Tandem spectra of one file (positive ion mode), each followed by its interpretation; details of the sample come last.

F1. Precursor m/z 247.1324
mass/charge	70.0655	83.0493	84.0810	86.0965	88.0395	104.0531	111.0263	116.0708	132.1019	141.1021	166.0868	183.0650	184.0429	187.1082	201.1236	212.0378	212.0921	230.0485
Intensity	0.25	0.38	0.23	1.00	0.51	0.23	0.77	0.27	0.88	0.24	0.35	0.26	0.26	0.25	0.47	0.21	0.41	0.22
By mass alone: 86.0965 C5H12N+, 84.0810 C5H10N+, 70.0655 C4H8N+. Commonly read as 86.0965 (leucine or isoleucine immonium), 84.0810 (lysine or pipecolate immonium), 70.0655 (proline immonium), though other structures fit. No confident formula. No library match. tR 0.7 min.

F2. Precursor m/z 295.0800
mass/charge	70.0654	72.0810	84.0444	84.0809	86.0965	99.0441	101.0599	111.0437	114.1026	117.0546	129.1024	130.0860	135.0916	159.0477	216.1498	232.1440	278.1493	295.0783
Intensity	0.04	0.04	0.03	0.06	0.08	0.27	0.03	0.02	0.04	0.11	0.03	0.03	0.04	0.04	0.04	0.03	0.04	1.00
By mass alone: 117.0546 C5H9O3+, 86.0965 C5H12N+, 84.0809 C5H10N+, 72.0810 C4H10N+, 70.0654 C4H8N+. Commonly read as 86.0965 (leucine or isoleucine immonium), 84.0809 (lysine or pipecolate immonium), 70.0654 (proline immonium), though other structures fit. No confident formula. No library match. tR 0.7 min.

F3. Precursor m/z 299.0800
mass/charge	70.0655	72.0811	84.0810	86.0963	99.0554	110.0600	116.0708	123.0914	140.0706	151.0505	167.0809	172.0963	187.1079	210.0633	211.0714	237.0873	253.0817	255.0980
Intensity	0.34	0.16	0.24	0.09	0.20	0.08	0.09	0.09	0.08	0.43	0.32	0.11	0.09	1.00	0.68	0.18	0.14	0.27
By mass alone: 123.0914 C7H11N2+, 99.0554 C4H7N2O+, 84.0810 C5H10N+, 72.0811 C4H10N+, 70.0655 C4H8N+. Commonly read as 84.0810 (lysine or pipecolate immonium), 70.0655 (proline immonium), though other structures fit. Candidate ion formulas, none certain: C11H15N4O4S+ (90% of fragment height). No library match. tR 0.8 min.

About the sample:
Source: Rattus norvegicus
Acquired on: Q Exactive
Study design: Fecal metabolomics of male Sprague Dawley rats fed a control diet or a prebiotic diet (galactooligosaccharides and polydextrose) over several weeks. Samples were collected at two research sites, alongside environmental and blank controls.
Sample: material: feces
Title: ONR RatStudy
Keywords: Sleep Deprivation
